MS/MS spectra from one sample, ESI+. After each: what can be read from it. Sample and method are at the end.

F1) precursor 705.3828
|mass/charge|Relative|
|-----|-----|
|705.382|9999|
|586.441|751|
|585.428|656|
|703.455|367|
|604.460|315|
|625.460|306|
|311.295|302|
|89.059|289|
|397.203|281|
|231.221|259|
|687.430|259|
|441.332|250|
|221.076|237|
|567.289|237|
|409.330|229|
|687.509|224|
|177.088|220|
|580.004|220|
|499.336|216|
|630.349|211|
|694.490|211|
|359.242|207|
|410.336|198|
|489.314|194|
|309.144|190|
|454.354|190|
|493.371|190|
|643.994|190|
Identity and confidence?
Neutral losses: C2H5NO2 to 630.349. By mass alone: 89.059 C4H9O2+. No formula scored well. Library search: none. Observed at 439 s.

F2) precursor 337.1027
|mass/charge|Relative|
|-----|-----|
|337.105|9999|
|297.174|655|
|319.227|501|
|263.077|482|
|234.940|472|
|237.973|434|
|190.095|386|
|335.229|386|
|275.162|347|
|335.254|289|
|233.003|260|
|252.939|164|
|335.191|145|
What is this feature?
Best ion formula, uncertain: C18H18NaO5+. Another ion of the same compound would help confirm this. Observed at 328 s.

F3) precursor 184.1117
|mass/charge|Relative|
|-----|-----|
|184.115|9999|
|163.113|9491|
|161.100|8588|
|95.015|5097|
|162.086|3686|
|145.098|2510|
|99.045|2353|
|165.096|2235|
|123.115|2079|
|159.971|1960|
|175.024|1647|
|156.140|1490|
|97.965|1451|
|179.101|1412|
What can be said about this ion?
No formula scored well. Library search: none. Observed at 208 s.

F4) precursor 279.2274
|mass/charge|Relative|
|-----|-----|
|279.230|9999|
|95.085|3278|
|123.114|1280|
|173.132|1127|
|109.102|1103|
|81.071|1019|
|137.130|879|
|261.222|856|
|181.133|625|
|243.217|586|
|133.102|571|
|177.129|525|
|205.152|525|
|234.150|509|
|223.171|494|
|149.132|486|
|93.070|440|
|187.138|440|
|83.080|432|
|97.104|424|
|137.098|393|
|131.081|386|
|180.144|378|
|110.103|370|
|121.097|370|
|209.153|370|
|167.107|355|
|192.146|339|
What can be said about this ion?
Best ion formula, uncertain: C16H32NaO2+. This scan alone may not settle the call. Observed at 358 s.

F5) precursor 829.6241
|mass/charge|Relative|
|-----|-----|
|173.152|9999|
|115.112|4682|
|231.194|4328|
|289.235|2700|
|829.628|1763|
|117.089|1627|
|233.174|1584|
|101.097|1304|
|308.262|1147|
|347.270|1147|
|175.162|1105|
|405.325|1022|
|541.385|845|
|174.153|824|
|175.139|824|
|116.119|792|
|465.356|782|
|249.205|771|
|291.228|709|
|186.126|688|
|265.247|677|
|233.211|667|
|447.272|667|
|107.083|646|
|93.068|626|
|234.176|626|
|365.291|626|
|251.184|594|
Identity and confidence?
By mass alone: 116.119 C5H14N3+, 101.097 C6H13O+. No formula scored well. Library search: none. Observed at 446 s.

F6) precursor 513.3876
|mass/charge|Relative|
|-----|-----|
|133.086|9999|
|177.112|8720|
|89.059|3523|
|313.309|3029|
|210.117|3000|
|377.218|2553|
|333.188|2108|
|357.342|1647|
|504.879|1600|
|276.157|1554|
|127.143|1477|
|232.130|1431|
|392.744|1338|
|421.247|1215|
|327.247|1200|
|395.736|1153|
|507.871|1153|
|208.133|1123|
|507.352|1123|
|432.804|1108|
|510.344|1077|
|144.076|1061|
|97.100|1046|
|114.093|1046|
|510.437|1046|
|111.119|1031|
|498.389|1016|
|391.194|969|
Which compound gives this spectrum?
By mass alone: 97.100 C7H13+, 89.059 C4H9O2+. No formula scored well. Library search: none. Observed at 456 s.

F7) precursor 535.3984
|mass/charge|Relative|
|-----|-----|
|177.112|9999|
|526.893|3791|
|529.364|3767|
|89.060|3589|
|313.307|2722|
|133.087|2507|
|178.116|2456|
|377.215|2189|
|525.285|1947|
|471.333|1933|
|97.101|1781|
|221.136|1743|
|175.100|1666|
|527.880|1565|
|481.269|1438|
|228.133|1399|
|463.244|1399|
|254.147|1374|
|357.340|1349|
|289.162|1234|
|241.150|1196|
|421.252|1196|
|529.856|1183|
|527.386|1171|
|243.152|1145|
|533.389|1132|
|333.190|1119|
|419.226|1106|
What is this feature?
Best ion formula, uncertain: C32H55O6+. Some main peaks are unassigned, so the spectrum may be mixed. Observed at 455 s.

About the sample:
Source: Homo sapiens
Mass spectrometer: maXis
Preparation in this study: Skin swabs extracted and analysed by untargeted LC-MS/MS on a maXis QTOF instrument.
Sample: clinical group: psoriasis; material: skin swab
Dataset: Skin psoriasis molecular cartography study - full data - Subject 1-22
Tags: Skin, Psoriasis
Accession: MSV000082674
